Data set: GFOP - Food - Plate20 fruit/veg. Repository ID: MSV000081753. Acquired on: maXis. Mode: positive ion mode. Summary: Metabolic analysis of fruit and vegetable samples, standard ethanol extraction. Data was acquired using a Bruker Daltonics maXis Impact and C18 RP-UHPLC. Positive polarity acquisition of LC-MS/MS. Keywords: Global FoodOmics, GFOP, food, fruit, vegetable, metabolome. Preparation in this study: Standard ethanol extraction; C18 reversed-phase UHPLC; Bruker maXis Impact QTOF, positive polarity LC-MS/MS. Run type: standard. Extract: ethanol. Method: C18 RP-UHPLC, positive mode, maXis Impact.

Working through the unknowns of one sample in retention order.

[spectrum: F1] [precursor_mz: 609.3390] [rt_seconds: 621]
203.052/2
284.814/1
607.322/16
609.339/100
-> Tentative composition C34H50NaO8+.

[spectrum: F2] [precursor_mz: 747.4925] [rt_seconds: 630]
95.087/7 (C7H11+)
109.099/5
123.117/7 (C9H15+)
148.997/100 (C2H7NaO4P+)
184.072/10
263.236/10
265.253/5 (C18H33O+)
337.276/7 (C21H37O3+)
467.252/9
485.267/5
572.476/7
573.489/33
574.491/18
575.490/7
576.504/5
599.504/25
600.507/11
601.512/7
602.526/6
603.537/39 (C39H71O4+)
604.538/32
619.463/9
621.487/52
622.493/21
625.513/8 (C39H70NaO4+)
744.462/25
745.481/35
747.492/69 (C41H73NaO8P+ precursor)
-> Ion C41H73NaO8P+, likely [M+Na]+ of C41H73O8P; structure open. Likely class: Glycerophospholipids. Confidence 0.94.
Ranked candidates for C41H73O8P [M+Na]+: CCCCCC=CCC=CCCCCCCCC(=O)OCC(COP(=O)(O)OCC)OC(=O)CCCCCCCC=CCC=CCCCCC: 0.30 | CCCC=CCC=CCCCCCCCC(=O)OCC(COP(=O)(O)OCC)OC(=O)CCCCCCCCCC=CCC=CCCCCC: 0.12 | CCC=CCC=CCC=CCC=CCCC(=O)OC(COC(=O)CCCCCCCCCCCCCCCCCCC)COP(=O)(O)OCC: 0.05 | CCCCC=CCC=CCCCCCCCC(=O)OCC(COP(=O)(O)OCC)OC(=O)CCCCCCCC=CCC=CCCCCCC: 0.04 | something else: 0.49

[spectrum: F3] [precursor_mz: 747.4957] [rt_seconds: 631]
121.100/9
123.114/6
148.998/100 (C2H7NaO4P+)
263.238/10 (C18H31O+)
337.272/6
339.288/5
467.257/11
469.275/5
573.487/44
574.496/15
575.505/13 (C37H67O4+)
599.506/34 (C39H67O4+)
600.507/8
601.517/7
603.536/50
604.538/46
605.545/9
619.468/6
621.486/78
622.488/35
623.498/8 (C39H68NaO4+)
625.515/6 (C39H70NaO4+)
743.460/5
744.466/20
745.474/32
745.568/8
747.494/86 (C41H73NaO8P+ precursor)
-> Ion C41H73NaO8P+, likely [M+Na]+ of C41H73O8P; structure open. Likely class: Glycerophospholipids. Confidence 0.96.
Ranked candidates for C41H73O8P [M+Na]+: CCCCCC=CCC=CCCCCCCCC(=O)OCC(COP(=O)(O)OCC)OC(=O)CCCCCCCC=CCC=CCCCCC: 0.30 | CCCC=CCC=CCCCCCCCC(=O)OCC(COP(=O)(O)OCC)OC(=O)CCCCCCCCCC=CCC=CCCCCC: 0.12 | CCC=CCC=CCC=CCC=CCCC(=O)OC(COC(=O)CCCCCCCCCCCCCCCCCCC)COP(=O)(O)OCC: 0.05 | CCCCC=CCC=CCCCCCCCC(=O)OCC(COP(=O)(O)OCC)OC(=O)CCCCCCCC=CCC=CCCCCCC: 0.04 | something else: 0.49

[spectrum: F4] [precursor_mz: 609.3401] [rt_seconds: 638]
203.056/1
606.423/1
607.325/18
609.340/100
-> Tentative composition C34H50NaO8+.

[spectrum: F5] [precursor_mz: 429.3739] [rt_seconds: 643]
138.097/4
149.095/7 (C10H13O+)
151.074/10
163.111/9 (C11H15O+)
164.082/5
165.091/100 (C10H13O2+)
166.096/10
175.110/7
177.089/7
187.113/5 (C13H15O+)
191.109/15
203.050/6
205.122/11 (C13H17O2+)
219.134/10
289.209/4
311.299/4
427.344/11
429.375/14 (C29H49O2+ precursor)
-> Ion formula C29H49O2+; adduct and structure open. Likely class: Prenol lipids. A better scan would help confirm this. Confidence 0.94.
Ranked candidates for C29H48O2 [M+H]+: C=C(C)CCCC(C)CCCC(C)CCCC1(C)CCc2c(C)c(O)c(C)c(C)c2O1: 0.30 | C=C(C)C(CCC(C)CCCC(C)C)CCC1(C)CCc2c(C)c(O)c(C)c(C)c2O1: 0.03 | something else: 0.67

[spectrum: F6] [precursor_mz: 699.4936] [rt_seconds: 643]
109.100/4
121.100/5 (C9H13+)
123.117/4
133.103/3
135.116/3
137.134/4
149.137/4
155.013/4
183.039/14
190.904/4
201.053/6
203.053/9
239.235/7 (C16H31O+)
261.222/8 (C18H29O+)
263.233/6
313.276/19 (C19H37O3+)
317.249/4
318.253/3
335.259/7 (C21H35O3+)
337.270/3
573.489/100 (C37H65O4+)
574.493/47
575.503/52 (C37H67O4+)
576.507/14
577.507/3
599.499/3
697.444/2
699.485/3
-> Tentatively CCC=CCC=CCC=CCCCCCCCC(=O)OC(COC(=O)CCCCCCCCCCCCCCC)COP(=O)(O)OCC or a related isomer (C39H71O8P, [M+H]+). Confidence 0.67.
Ranked candidates for C39H71O8P [M+H]+: CCC=CCC=CCC=CCCCCCCCC(=O)OC(COC(=O)CCCCCCCCCCCCCCC)COP(=O)(O)OCC: 0.67 | CCC=CCC=CCC=CCCCCCCCC(=O)OCC(COP(=O)(O)OCC)OC(=O)CCCCCCCCCCCCCCC (in silico): 0.04 | something else: 0.29

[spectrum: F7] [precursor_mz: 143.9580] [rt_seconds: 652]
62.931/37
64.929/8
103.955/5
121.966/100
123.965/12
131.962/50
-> Reads as inorganic or metal-containing ion. Confidence 0.80.

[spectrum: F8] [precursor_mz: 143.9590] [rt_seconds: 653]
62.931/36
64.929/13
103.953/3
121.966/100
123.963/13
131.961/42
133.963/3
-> Reads as inorganic or metal-containing ion. Confidence 0.80.

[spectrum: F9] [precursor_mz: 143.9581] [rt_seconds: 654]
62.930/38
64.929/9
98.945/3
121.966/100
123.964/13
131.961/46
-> Reads as inorganic or metal-containing ion. Confidence 0.80.

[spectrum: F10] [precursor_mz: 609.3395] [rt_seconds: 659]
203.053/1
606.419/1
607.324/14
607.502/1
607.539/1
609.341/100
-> Tentative composition C34H50NaO8+.

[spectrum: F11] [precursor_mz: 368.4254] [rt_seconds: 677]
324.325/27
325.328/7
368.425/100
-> Tentative composition C25H54N+. A better scan would help confirm this.

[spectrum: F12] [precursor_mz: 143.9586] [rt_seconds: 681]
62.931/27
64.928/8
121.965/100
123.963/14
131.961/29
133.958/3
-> Reads as inorganic or metal-containing ion. Confidence 0.80.

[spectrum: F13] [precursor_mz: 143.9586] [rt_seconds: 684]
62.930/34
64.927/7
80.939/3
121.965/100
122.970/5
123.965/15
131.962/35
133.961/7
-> Reads as inorganic or metal-containing ion. Confidence 0.80.

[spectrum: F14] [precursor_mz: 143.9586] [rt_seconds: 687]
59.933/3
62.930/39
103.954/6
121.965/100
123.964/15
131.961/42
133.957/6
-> Reads as inorganic or metal-containing ion. Confidence 0.80.

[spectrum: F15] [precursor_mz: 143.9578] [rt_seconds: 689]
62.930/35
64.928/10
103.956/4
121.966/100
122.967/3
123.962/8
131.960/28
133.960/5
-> Reads as inorganic or metal-containing ion. Confidence 0.80.

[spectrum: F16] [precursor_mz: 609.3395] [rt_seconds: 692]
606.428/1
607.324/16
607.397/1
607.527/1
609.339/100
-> Tentative composition C34H50NaO8+.

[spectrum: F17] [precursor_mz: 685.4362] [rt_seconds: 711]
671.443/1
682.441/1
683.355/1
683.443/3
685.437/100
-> Tentative composition C42H63NaO4P+. This ion alone may not settle the call.

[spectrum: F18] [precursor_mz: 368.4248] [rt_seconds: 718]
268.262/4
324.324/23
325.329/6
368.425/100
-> Tentative composition C25H54N+.

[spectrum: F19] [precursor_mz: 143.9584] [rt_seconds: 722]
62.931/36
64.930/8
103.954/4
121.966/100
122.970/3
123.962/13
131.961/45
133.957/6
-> Reads as inorganic or metal-containing ion. Confidence 0.80.
